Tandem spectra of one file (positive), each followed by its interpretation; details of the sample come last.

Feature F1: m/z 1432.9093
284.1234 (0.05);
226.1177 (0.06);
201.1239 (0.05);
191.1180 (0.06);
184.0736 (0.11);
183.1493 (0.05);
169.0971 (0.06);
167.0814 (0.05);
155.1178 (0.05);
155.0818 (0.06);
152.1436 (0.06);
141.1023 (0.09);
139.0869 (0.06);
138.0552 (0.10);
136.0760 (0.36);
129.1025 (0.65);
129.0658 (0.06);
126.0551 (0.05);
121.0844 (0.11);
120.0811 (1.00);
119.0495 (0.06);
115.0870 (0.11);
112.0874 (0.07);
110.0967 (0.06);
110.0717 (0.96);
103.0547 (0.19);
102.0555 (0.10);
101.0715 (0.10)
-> By mass alone: 152.1436 C10H18N+, 136.0760 C8H10NO+, 129.0658 C5H9N2O2+, 120.0811 C8H10N+, 115.0870 C5H11N2O+, 112.0874 C5H10N3+, 110.0967 C7H12N+, 110.0717 C5H8N3+, 103.0547 C8H7+, 102.0555 C4H8NO2+, 101.0715 C4H9N2O+. No confident formula. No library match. Retention time: 2.5 min.

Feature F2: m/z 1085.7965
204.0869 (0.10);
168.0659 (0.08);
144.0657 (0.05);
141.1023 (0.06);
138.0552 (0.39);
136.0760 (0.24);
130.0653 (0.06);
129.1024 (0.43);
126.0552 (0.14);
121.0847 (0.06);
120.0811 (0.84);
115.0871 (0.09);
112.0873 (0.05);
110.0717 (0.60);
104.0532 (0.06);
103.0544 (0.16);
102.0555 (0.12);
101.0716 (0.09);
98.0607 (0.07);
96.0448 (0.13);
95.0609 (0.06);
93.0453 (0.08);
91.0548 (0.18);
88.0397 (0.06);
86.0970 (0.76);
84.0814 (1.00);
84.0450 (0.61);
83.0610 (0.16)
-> By mass alone: 144.0657 C6H10NO3+, 130.0653 C9H8N+, 120.0811 C8H10N+, 115.0871 C5H11N2O+, 112.0873 C5H10N3+, 110.0717 C5H8N3+, 103.0544 C8H7+, 102.0555 C4H8NO2+, 101.0716 C4H9N2O+, 98.0607 C5H8NO+, 96.0448 C5H6NO+, 95.0609 C5H7N2+, 93.0453 C5H5N2+, 91.0548 C7H7+, 88.0397 C3H6NO2+, 86.0970 C5H12N+, 84.0814 C5H10N+, 84.0450 C4H6NO+, 83.0610 C4H7N2+. No confident formula. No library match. Retention time: 2.6 min.

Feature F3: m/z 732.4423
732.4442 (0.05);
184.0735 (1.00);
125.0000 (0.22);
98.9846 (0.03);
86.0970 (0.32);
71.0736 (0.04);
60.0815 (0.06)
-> Tentative composition C37H67NO11P+. Estimated probability 0.65. Retention time: 3.0 min.
Peaks: 60.0815: C3H10N+; 86.0970: C5H12N+; 125.0000: C2H6O4P+; 184.0735: C5H15NO4P+; 732.4442: C37H67NO11P+ precursor

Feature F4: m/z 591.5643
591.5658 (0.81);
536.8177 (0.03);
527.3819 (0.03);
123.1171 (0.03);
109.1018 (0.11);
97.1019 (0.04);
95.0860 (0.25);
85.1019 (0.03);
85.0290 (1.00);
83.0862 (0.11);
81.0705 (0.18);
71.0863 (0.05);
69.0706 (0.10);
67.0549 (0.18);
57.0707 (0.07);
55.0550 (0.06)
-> By mass alone: 109.1018 C8H13+, 95.0860 C7H11+, 85.0290 C4H5O2+, 83.0862 C6H11+, 81.0705 C6H9+, 69.0706 C5H9+, 67.0549 C5H7+, 57.0707 C4H9+, 55.0550 C4H7+. No confident formula. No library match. Retention time: 3.9 min.

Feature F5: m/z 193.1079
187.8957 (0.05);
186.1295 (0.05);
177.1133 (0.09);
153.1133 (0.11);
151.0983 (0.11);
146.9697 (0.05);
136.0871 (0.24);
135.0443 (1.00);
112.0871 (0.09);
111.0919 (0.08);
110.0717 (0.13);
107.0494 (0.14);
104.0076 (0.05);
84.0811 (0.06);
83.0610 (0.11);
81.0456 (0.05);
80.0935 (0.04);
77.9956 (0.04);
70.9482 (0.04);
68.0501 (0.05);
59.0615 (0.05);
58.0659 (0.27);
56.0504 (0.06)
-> Tentative composition C9H13N4O+. This ion alone may not settle the call. Estimated probability 0.63. Retention time: 4.2 min.
Peaks: 56.0504: C3H6N+; 58.0659: C3H8N+; 59.0615: C2H7N2+; 68.0501: C4H6N+; 81.0456: C4H5N2+; 83.0610: C4H7N2+; 84.0811: C5H10N+; 107.0494: C7H7O+ (C2H6N4 lost); 110.0717: C5H8N3+ (C4H5NO lost); 111.0919: C6H11N2+ (C3H2N2O lost); 112.0871: C5H10N3+ (C4H3NO lost); 136.0871: C7H10N3+ (C2H3NO lost); 151.0983: C7H11N4+ (C2H2O lost)

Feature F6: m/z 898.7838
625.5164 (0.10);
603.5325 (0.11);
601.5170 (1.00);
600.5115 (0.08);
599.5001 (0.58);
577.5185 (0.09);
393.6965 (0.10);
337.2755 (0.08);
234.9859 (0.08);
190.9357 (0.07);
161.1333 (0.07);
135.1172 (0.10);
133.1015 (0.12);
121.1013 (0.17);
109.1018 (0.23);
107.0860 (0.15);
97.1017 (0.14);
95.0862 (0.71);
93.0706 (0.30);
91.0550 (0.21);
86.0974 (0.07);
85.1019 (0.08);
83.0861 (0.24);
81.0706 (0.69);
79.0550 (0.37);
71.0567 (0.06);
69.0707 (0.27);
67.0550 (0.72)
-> The ion is C57H104NO6+. Likely class: Glycerolipids. Estimated probability 1.00. Retention time: 5.2 min.
Peaks: 67.0550: C5H7+; 69.0707: C5H9+; 79.0550: C6H7+; 81.0706: C6H9+; 83.0861: C6H11+; 85.1019: C6H13+; 91.0550: C7H7+; 93.0706: C7H9+; 95.0862: C7H11+; 97.1017: C7H13+; 107.0860: C8H11+; 109.1018: C8H13+; 121.1013: C9H13+; 133.1015: C10H13+; 135.1172: C10H15+; 161.1333: C12H17+; 337.2755: C21H37O3+

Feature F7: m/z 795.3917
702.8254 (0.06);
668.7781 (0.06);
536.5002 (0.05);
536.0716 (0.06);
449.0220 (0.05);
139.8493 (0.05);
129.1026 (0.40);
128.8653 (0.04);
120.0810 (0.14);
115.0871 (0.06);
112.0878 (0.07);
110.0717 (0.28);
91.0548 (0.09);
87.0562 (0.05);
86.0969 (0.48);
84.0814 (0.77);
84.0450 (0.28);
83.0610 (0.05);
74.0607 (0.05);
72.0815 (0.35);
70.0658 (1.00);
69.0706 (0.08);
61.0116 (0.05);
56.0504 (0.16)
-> By mass alone: 129.1026 C6H13N2O+, 120.0810 C8H10N+, 115.0871 C5H11N2O+, 110.0717 C5H8N3+, 91.0548 C7H7+, 87.0562 C3H7N2O+, 86.0969 C5H12N+, 84.0814 C5H10N+, 84.0450 C4H6NO+, 83.0610 C4H7N2+, 74.0607 C3H8NO+, 72.0815 C4H10N+, 70.0658 C4H8N+, 69.0706 C5H9+, 56.0504 C3H6N+. No confident formula. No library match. Retention time: 6.0 min.

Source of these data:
Sample origin: Mus musculus
Instrument: Q Exactive Plus
Sample: latitude and longitude as deposited: 35.19 N, 97.44 W; material: lung tissue; method: C8 reverse phase, positive polarity, ddMS2, Q Exactive Plus; treatment: influenza A virus infection; extract: methanol-water then dichloromethane-methanol; health: influenza
Dataset: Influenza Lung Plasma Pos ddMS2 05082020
